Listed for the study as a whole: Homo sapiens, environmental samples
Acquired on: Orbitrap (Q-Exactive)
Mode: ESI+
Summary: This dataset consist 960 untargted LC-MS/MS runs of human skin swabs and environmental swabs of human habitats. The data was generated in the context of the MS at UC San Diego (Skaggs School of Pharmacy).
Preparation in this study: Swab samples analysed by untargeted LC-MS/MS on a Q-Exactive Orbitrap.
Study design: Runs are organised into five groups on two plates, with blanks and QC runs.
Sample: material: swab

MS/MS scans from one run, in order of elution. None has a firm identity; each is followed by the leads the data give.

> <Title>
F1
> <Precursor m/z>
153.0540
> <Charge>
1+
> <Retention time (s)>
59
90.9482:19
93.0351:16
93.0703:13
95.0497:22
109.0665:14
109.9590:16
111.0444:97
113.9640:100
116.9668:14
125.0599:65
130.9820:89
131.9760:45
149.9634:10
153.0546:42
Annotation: The ion is C8H9O3+. Some main peaks are unassigned, so the spectrum may be mixed.

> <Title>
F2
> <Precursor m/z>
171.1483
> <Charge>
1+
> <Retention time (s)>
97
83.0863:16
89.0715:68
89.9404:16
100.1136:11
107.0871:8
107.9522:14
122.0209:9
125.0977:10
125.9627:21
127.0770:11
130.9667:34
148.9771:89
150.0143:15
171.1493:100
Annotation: Tentative composition C9H19N2O+. Some main peaks are unassigned, so the spectrum may be mixed.

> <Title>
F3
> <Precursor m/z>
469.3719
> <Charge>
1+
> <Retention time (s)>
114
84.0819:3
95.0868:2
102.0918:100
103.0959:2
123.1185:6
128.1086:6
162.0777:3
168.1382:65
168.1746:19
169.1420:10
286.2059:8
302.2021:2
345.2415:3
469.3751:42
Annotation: Low-mass fragments fit 168.1746 C11H22N+, 102.0918 C5H12NO+.

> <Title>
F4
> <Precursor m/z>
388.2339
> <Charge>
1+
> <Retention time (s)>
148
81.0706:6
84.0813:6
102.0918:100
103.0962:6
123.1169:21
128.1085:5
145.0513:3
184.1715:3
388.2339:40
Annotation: Low-mass fragments fit 102.0918 C5H12NO+, 84.0813 C5H10N+, 81.0706 C6H9+. Ranked ion formulas (unconfirmed): C19H34NO7+ 0.61.

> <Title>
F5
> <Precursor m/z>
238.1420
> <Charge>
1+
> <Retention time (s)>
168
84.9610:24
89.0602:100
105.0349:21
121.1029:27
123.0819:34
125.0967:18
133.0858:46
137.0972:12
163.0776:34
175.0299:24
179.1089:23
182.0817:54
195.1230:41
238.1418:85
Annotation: Low-mass fragments fit 125.0967 C8H13O+, 89.0602 C4H9O2+. Commonly read as 89.0602 (polyethylene glycol unit), though other structures fit.

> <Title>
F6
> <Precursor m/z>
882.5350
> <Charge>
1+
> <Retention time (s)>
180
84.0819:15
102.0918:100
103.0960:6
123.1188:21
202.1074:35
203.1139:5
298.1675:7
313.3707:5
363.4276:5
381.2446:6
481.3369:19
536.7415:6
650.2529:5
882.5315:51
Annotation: Low-mass fragments fit 102.0918 C5H12NO+, 84.0819 C5H10N+. Commonly read as 84.0819 (lysine or pipecolate immonium), though other structures fit.

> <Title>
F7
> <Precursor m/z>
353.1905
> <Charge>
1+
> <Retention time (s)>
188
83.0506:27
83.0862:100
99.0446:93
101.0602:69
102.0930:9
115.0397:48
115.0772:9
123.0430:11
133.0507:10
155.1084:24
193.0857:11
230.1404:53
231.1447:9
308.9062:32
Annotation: Low-mass fragments fit 115.0397 C5H7O3+, 101.0602 C5H9O2+, 99.0446 C5H7O2+, 83.0862 C6H11+.

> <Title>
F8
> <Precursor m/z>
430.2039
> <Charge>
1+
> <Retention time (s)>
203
81.0705:55 [C6H9+]
83.0497:58 [C5H7O+]
98.0616:22
115.0394:100 [C5H7O3+]
122.0979:10
123.1186:68
138.1291:19 [C9H16N+]
159.0667:9
180.1408:19
198.1507:8
213.1142:8
216.1265:58
298.1646:71 [C13H25NNaO5+]
312.1804:52
Annotation: Tentative composition C18H33NNaO9+. This ion alone may not settle the call. (p = 0.79)

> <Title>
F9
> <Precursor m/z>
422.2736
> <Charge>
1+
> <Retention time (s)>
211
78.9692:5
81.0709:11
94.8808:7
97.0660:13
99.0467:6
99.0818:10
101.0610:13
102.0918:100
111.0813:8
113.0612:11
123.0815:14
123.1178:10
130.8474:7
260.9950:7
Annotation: Low-mass fragments fit 123.0815 C8H11O+, 111.0813 C7H11O+, 102.0918 C5H12NO+, 97.0660 C6H9O+, 81.0709 C6H9+. Ranked ion formulas (unconfirmed): C20H40NO8+ 0.18; C24H40NO3S+ 0.09.

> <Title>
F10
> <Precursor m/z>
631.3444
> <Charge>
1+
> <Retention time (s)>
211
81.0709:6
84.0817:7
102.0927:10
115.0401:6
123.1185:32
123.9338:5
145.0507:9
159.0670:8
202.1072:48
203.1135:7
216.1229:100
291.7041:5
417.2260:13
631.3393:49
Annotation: Low-mass fragments fit 115.0401 C5H7O3+, 84.0817 C5H10N+, 81.0709 C6H9+.

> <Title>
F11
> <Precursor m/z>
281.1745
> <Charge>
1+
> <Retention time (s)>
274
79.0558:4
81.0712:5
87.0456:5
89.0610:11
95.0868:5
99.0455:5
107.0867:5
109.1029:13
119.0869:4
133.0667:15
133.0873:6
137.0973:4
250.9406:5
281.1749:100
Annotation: Tentative composition C16H25O4+.

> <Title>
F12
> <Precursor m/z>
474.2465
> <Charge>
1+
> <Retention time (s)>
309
83.0506:2
91.0558:3
107.0872:2
111.0444:4 [C6H7O2+]
119.0858:100 [C9H11+]
120.0891:12
133.0666:12
135.0806:7 [C9H11O+]
136.0542:2
189.0788:3
457.2306:3
Annotation: Tentative composition C24H37NNaO7+. This ion alone may not settle the call. (p = 0.72)

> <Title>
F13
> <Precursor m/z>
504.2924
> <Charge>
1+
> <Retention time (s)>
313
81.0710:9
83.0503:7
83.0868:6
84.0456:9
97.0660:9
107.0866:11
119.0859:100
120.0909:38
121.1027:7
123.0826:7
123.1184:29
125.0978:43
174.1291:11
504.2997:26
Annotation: Low-mass fragments fit 174.1291 C12H16N+, 119.0859 C9H11+, 107.0866 C8H11+, 97.0660 C6H9O+.

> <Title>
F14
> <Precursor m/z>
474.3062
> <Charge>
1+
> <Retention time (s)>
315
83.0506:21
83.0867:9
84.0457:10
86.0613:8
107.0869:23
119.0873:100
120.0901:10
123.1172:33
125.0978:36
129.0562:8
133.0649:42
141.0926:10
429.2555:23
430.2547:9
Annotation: The ion is C24H44NO8+. This scan alone may not settle the call. Some main peaks are unassigned, so the spectrum may be mixed.

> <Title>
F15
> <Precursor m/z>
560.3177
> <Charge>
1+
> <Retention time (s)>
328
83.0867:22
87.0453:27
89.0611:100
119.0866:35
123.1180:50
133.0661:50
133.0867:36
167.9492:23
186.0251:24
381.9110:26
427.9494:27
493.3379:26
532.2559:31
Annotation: Low-mass fragments fit 133.0867 C6H13O3+, 119.0866 C9H11+, 83.0867 C6H11+. Commonly read as 133.0867 (polyethylene glycol unit), though other structures fit.

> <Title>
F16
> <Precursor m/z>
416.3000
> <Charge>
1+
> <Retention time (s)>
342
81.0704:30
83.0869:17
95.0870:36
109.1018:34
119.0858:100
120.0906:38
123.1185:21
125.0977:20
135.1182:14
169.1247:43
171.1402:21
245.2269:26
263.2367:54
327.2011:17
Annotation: Tentative composition C22H42NO6+.
